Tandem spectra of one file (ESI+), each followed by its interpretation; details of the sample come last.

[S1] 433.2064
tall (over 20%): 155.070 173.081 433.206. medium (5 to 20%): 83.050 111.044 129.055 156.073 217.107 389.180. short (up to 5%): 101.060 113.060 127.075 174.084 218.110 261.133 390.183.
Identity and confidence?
[M+H]+ of C20H32O10; best candidate, uncertain: 1,4,7,14,17,20-hexaoxacyclohexacosane-8,13,21,26-tetrone, O=C1CCCCC(=O)OCCOCCOC(=O)CCCCC(=O)OCCOCCO1. Likely class: Carboxylic acids and derivatives. Estimated probability 0.67. Elutes at 547 s.
Candidates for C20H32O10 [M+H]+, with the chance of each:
  1,4,7,14,17,20-hexaoxacyclohexacosane-8,13,21,26-tetrone, O=C1CCCCC(=O)OCCOCCOC(=O)CCCCC(=O)OCCOCCO1: 0.67
  not listed: 0.33
Annotated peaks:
  433.206 = C20H33O10+ precursor
  389.180 = C18H29O9+
  217.107 = C10H17O5+
  173.081 = C8H13O4+
  129.055 = C6H9O3+
  127.075 = C7H11O2+
  111.044 = C6H7O2+
  83.050 = C5H7O+

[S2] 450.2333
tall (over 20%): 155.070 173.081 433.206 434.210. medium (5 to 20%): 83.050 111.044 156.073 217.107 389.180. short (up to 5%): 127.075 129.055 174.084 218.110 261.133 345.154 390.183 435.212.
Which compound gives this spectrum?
Likely 1,4,7,14,17,20-hexaoxacyclohexacosane-8,13,21,26-tetrone, O=C1CCCCC(=O)OCCOCCOC(=O)CCCCC(=O)OCCOCCO1 (C20H32O10, [M+NH4]+). Likely class: Carboxylic acids and derivatives. Estimated probability 0.74. Elutes at 550 s.
Candidates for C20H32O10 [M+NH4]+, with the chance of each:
  1,4,7,14,17,20-hexaoxacyclohexacosane-8,13,21,26-tetrone, O=C1CCCCC(=O)OCCOCCOC(=O)CCCCC(=O)OCCOCCO1: 0.74
  not listed: 0.26
Annotated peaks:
  433.206 = C20H33O10+
  389.180 = C18H29O9+
  217.107 = C10H17O5+
  173.081 = C8H13O4+
  129.055 = C6H9O3+
  111.044 = C6H7O2+
  83.050 = C5H7O+

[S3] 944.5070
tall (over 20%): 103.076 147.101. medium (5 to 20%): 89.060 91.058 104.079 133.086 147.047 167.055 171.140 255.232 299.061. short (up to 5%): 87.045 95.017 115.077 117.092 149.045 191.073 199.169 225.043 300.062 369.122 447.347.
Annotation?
Low-mass fragments fit 171.140 C10H19O2+, 89.060 C4H9O2+. Elutes at 551 s.

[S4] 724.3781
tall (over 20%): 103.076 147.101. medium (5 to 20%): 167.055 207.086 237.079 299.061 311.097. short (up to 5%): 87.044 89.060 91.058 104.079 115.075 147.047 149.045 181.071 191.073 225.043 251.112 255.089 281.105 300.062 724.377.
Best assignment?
Formula candidates: C33H58NO16+ (score 0.27, explains 90%); C30H62NO16S+ (score 0.14, explains 96%). Elutes at 558 s.

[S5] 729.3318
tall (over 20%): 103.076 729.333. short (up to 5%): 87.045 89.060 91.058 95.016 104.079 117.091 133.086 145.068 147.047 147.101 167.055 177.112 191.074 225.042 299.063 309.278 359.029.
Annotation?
Low-mass fragments fit 89.060 C4H9O2+. Elutes at 560 s.

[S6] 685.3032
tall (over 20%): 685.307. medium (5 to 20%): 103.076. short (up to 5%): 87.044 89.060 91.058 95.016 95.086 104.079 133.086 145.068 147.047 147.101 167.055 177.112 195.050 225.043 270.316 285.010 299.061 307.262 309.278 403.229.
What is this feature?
Low-mass fragments fit 89.060 C4H9O2+, 87.044 C4H7O2+. Commonly read as 89.060 (polyethylene glycol unit), though other structures fit. Elutes at 562 s.

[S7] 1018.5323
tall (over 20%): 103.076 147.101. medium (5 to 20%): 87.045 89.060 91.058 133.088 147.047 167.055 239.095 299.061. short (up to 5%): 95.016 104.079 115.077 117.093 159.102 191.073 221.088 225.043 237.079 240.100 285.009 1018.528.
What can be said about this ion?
Low-mass fragments fit 89.060 C4H9O2+, 87.045 C4H7O2+. Elutes at 579 s.

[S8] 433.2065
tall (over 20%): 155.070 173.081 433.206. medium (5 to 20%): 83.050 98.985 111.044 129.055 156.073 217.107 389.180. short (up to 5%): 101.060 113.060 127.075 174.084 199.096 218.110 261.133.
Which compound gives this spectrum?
[M+H]+ of C20H32O10; best candidate, uncertain: 1,4,7,14,17,20-hexaoxacyclohexacosane-8,13,21,26-tetrone, O=C1CCCCC(=O)OCCOCCOC(=O)CCCCC(=O)OCCOCCO1. Likely class: Carboxylic acids and derivatives. Estimated probability 0.67. Elutes at 583 s.
Candidates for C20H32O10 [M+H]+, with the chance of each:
  1,4,7,14,17,20-hexaoxacyclohexacosane-8,13,21,26-tetrone, O=C1CCCCC(=O)OCCOCCOC(=O)CCCCC(=O)OCCOCCO1: 0.67
  not listed: 0.33
Annotated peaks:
  433.206 = C20H33O10+ precursor
  389.180 = C18H29O9+
  217.107 = C10H17O5+
  173.081 = C8H13O4+
  129.055 = C6H9O3+
  127.075 = C7H11O2+
  111.044 = C6H7O2+
  83.050 = C5H7O+

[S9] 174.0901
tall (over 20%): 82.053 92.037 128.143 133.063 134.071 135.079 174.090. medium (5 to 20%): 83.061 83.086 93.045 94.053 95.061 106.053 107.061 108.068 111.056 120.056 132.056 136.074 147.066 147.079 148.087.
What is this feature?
Low-mass fragments fit 83.086 C6H11+. Elutes at 613 s.

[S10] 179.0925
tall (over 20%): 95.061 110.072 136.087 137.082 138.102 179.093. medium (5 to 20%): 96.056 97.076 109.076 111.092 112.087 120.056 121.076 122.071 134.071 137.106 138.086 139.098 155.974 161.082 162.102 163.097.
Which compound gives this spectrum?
C8H11N4O+; most likely C8H10N4O as [M+H]+. No structure assigned. Estimated probability 0.85. Elutes at 615 s.
Annotated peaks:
  179.093 = C8H11N4O+ precursor
  161.082 = C8H9N4+
  137.082 = C6H9N4+
  136.087 = C7H10N3+
  134.071 = C7H8N3+
  122.071 = C6H8N3+
  121.076 = C7H9N2+
  120.056 = C6H6N3+
  112.087 = C5H10N3+
  111.092 = C6H11N2+
  110.072 = C5H8N3+
  109.076 = C6H9N2+
  97.076 = C5H9N2+
  96.056 = C4H6N3+
  95.061 = C5H7N2+

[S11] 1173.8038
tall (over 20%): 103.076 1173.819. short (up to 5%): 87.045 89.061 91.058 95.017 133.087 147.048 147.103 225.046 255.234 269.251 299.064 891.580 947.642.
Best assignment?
Tentative composition C58H118NaO21+. Estimated probability 0.58. Elutes at 623 s.
Annotated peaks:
  1173.819 = C58H118NaO21+ precursor
  147.103 = C7H15O3+
  133.087 = C6H13O3+
  103.076 = C5H11O2+
  89.061 = C4H9O2+

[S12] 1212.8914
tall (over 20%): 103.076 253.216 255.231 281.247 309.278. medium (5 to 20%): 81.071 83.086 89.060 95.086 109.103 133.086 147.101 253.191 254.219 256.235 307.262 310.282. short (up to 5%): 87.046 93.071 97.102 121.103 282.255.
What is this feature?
Low-mass fragments fit 109.103 C8H13+, 89.060 C4H9O2+, 83.086 C6H11+, 81.071 C6H9+. Elutes at 623 s.

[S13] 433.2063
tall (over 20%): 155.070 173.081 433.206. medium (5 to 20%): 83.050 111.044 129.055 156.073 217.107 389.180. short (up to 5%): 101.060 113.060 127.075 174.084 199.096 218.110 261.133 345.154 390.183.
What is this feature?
[M+H]+ of C20H32O10; best candidate, uncertain: 1,4,7,14,17,20-hexaoxacyclohexacosane-8,13,21,26-tetrone, O=C1CCCCC(=O)OCCOCCOC(=O)CCCCC(=O)OCCOCCO1. Estimated probability 0.67. Elutes at 624 s.
Candidates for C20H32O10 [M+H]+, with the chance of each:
  1,4,7,14,17,20-hexaoxacyclohexacosane-8,13,21,26-tetrone, O=C1CCCCC(=O)OCCOCCOC(=O)CCCCC(=O)OCCOCCO1: 0.67
  not listed: 0.33
Annotated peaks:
  433.206 = C20H33O10+ precursor
  389.180 = C18H29O9+
  217.107 = C10H17O5+
  173.081 = C8H13O4+
  129.055 = C6H9O3+
  127.075 = C7H11O2+
  111.044 = C6H7O2+
  83.050 = C5H7O+

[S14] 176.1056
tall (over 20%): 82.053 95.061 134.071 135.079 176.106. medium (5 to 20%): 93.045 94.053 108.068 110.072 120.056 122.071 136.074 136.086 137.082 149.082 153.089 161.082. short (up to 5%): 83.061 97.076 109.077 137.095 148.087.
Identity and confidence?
Formula candidates: C11H14NO+ (score 0.36, explains 47%). Elutes at 624 s.

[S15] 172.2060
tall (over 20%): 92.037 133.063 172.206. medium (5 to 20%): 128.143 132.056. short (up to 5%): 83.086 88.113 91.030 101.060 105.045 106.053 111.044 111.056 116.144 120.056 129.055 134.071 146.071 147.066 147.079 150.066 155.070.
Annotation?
Tentative composition C11H26N+. The call may need more than this one scan. Elutes at 625 s.

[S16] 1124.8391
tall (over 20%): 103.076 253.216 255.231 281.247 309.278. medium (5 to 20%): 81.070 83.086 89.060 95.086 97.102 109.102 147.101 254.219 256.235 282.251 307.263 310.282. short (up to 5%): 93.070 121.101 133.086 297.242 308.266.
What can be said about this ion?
Low-mass fragments fit 97.102 C7H13+, 89.060 C4H9O2+, 83.086 C6H11+. Elutes at 627 s.

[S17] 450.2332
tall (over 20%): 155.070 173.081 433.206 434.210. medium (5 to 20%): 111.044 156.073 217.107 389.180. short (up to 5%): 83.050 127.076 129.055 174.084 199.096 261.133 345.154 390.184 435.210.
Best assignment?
Likely 1,4,7,14,17,20-hexaoxacyclohexacosane-8,13,21,26-tetrone, O=C1CCCCC(=O)OCCOCCOC(=O)CCCCC(=O)OCCOCCO1 (C20H32O10, [M+NH4]+). Likely class: Carboxylic acids and derivatives. Estimated probability 0.74. Elutes at 627 s.
Candidates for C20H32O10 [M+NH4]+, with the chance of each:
  1,4,7,14,17,20-hexaoxacyclohexacosane-8,13,21,26-tetrone, O=C1CCCCC(=O)OCCOCCOC(=O)CCCCC(=O)OCCOCCO1: 0.74
  not listed: 0.26
Annotated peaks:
  433.206 = C20H33O10+
  389.180 = C18H29O9+
  217.107 = C10H17O5+
  173.081 = C8H13O4+
  129.055 = C6H9O3+
  111.044 = C6H7O2+
  83.050 = C5H7O+

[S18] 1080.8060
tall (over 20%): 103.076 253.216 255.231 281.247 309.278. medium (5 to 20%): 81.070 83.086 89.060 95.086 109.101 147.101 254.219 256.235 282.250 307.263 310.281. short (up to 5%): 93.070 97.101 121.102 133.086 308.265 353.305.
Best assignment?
Low-mass fragments fit 89.060 C4H9O2+, 83.086 C6H11+. Elutes at 628 s.

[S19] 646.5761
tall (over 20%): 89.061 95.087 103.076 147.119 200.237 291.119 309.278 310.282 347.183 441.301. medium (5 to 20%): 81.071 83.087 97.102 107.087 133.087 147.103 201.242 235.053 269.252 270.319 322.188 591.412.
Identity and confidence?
Tentative composition C41H76NO4+. This scan alone may not settle the call. Estimated probability 0.69. Elutes at 628 s.
Annotated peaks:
  309.278 = C20H37O2+
  270.319 = C18H40N+
  200.237 = C13H30N+
  147.119 = C11H15+
  147.103 = C7H15O3+
  107.087 = C8H11+
  103.076 = C5H11O2+
  97.102 = C7H13+
  95.087 = C7H11+
  83.087 = C6H11+
  81.071 = C6H9+

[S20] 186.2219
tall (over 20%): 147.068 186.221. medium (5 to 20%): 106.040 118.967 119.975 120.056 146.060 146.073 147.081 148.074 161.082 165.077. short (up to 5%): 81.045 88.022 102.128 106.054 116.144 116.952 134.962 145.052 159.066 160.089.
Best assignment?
Tentative composition C12H28N+. Possibly formed in the source. Elutes at 630 s.

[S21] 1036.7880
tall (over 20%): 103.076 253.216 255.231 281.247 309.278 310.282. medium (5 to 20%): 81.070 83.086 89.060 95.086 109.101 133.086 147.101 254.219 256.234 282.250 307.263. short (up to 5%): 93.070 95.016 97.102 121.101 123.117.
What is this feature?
Low-mass fragments fit 89.060 C4H9O2+, 83.086 C6H11+. Elutes at 632 s.

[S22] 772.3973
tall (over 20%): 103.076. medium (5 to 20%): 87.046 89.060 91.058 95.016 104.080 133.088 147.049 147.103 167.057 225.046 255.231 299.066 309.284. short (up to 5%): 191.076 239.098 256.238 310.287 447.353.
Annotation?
Low-mass fragments fit 89.060 C4H9O2+, 87.046 C4H7O2+. Commonly read as 89.060 (polyethylene glycol unit), though other structures fit. Elutes at 633 s.

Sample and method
Sample origin: Homo sapiens
Mass spectrometer: Q Exactive
Study design: Swabs from human lips, tongue and teeth were profiled by LC-MS/MS to build a 3D spatial map of mouth metabolites.
Preparation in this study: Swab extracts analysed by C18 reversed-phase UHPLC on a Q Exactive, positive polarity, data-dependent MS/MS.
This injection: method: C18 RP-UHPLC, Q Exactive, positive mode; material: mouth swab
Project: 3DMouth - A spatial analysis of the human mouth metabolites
